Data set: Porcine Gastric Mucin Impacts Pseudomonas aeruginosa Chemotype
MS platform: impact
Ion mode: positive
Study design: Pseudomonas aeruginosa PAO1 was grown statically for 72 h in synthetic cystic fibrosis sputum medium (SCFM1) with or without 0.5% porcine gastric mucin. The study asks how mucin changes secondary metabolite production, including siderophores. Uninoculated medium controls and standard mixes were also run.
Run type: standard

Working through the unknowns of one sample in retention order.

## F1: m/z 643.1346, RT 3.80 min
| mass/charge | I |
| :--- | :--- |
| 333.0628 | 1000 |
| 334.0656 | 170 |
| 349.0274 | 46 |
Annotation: Likely Sulfadimethoxine, COc1cc(NS(=O)(=O)c2ccc(N)cc2)nc(OC)n1 (C12H14N4O4S, [2M+Na]+). Likely class: Benzene and substituted derivatives. Another ion of the same compound would help confirm this.

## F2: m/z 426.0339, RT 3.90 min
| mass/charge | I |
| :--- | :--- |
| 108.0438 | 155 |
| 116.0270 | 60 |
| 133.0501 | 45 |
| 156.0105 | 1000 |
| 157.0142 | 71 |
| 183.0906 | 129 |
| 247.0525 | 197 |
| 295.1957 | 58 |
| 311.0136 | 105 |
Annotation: Likely formula C15H15N5O4S3 ([M+H]+, ion C15H16N5O4S3+).
Chance of each structure for C15H15N5O4S3 [M+H]+: Cc1nnc(NS(=O)(=O)c2ccc(NS(=O)(=O)c3ccc(N)cc3)cc2)s1 (in silico): 23%; something else: 77%

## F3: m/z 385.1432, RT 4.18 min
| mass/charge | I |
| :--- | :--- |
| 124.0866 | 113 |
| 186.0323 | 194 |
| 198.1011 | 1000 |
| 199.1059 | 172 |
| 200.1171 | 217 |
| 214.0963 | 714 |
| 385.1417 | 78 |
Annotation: Likely formula C18H20N6O2S ([M+H]+, ion C18H21N6O2S+).
Chance of each structure for C18H20N6O2S [M+H]+: Cc1cc(C)nc(Nc2ccc(S(=O)(=O)Nc3nc(C)cc(C)n3)cc2)n1 (in silico): 23%; something else: 77%

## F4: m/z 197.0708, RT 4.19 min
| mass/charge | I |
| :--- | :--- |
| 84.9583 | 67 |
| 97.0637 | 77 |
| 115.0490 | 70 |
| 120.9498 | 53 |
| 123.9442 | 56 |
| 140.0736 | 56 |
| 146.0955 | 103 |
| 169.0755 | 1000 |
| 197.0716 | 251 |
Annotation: Losses from the precursor: CO to 169.0755. Tentative composition C12H9N2O+.
Chance of each structure for C12H8N2O [M+H]+: 2-Hydroxyphenanzine, Oc1ccc2nc3ccccc3nc2c1: 17%; something else: 83%

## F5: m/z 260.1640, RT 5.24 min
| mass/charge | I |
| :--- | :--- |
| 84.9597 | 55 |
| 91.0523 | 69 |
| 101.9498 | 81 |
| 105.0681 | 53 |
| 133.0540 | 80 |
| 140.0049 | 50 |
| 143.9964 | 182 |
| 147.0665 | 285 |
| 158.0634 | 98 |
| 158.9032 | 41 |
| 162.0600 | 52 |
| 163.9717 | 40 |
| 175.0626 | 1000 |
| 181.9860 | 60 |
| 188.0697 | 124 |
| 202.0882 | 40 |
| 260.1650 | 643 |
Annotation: [M+H]+ of C16H21NO2; a weak lead is 2-heptyl-3-hydroxy-4(1H)-Quinolone, CCCCCCCc1nc2ccccc2c(O)c1O or something close to it. This scan alone may not settle the call.
Chance of each structure for C16H21NO2 [M+H]+: 2-heptyl-3-hydroxy-4(1H)-Quinolone, CCCCCCCc1nc2ccccc2c(O)c1O: 36%; something else: 64%

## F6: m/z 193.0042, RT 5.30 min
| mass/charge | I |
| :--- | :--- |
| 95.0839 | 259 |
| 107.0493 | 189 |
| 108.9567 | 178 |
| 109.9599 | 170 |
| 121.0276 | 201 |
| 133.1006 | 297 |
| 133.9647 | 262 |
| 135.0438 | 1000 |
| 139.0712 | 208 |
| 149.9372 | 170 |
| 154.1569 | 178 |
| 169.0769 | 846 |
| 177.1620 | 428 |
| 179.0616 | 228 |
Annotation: Unassigned.

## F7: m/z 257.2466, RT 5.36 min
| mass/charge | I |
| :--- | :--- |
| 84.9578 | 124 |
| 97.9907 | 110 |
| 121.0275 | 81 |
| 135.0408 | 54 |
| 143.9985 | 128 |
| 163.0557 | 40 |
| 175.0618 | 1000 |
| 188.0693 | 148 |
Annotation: Tentative composition C16H33O2+. Much of the strong signal is not assigned to this ion.

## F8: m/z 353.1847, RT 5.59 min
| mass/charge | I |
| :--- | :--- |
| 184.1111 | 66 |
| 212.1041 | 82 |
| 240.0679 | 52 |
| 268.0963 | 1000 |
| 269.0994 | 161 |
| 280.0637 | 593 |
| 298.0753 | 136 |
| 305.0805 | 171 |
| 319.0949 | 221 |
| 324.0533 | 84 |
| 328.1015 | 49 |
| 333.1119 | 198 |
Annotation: Likely O=C(c1cc2cc3c4c(c2oc1=O)CCCN4CCC3)N1CCCCC1 (C21H24N2O3, [M+H]+). Much of the strong signal is not assigned to this ion.
